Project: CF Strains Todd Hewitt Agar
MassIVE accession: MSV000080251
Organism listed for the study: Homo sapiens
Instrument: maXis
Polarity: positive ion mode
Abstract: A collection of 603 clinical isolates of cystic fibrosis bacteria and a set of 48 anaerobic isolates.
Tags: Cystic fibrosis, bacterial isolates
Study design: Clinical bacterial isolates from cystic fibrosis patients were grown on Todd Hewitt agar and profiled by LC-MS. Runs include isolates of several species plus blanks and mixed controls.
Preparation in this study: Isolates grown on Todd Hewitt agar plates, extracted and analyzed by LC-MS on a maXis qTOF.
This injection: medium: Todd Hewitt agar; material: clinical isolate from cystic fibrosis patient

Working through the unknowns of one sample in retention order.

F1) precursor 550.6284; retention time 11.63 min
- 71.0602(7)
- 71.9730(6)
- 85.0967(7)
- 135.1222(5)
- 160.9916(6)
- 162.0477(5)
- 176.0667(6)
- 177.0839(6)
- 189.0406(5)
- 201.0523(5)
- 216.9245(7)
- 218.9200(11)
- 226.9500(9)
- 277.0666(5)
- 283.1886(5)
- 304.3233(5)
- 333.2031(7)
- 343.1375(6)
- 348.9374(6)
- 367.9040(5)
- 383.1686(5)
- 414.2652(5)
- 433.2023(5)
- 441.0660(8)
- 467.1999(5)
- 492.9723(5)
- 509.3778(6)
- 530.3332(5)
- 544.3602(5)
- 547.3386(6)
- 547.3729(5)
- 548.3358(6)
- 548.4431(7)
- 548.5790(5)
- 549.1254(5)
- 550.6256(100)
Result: Tentative composition C38H80N+.

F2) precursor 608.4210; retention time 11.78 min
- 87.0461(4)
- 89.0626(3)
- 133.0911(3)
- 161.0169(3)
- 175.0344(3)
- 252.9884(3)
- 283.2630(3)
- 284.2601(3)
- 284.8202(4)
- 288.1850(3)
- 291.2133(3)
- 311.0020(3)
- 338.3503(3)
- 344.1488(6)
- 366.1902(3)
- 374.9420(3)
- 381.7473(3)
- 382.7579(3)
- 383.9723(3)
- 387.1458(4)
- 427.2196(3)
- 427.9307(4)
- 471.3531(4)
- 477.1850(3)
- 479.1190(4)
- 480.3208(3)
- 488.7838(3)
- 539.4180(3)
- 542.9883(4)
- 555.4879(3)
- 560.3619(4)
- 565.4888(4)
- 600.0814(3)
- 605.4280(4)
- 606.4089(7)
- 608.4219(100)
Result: Tentative composition C36H60NNaO3P+. This ion alone may not settle the call.

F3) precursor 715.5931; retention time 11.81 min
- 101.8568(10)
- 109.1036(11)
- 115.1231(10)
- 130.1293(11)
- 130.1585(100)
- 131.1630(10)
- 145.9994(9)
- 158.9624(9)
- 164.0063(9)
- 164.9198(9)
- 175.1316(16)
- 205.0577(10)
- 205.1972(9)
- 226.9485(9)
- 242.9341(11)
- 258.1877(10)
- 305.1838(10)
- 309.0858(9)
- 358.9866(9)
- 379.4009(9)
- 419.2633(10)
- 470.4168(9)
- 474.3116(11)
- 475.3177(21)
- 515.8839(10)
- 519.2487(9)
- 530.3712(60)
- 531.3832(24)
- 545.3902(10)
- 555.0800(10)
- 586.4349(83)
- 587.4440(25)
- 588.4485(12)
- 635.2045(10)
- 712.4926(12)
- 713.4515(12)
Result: Low-mass fragments fit 130.1585 C8H20N+, 115.1231 C6H15N2+. No confident formula. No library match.

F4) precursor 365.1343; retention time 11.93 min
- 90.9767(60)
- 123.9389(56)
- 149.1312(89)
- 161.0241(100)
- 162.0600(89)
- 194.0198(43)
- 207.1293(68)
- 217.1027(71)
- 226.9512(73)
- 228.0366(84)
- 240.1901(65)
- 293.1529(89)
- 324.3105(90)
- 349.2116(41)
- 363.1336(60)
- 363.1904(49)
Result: Tentative composition C20H22NaO5+. A better scan would help confirm this.

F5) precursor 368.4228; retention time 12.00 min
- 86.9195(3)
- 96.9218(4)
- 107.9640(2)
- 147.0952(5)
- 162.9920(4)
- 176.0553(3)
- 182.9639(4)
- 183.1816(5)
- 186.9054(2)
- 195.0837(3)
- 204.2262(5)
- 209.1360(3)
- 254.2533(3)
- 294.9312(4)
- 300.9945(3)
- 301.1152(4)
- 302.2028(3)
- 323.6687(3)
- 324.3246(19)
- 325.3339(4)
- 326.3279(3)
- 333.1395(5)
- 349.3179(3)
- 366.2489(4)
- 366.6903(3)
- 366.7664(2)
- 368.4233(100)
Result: Tentative composition C25H54N+. A better scan would help confirm this.
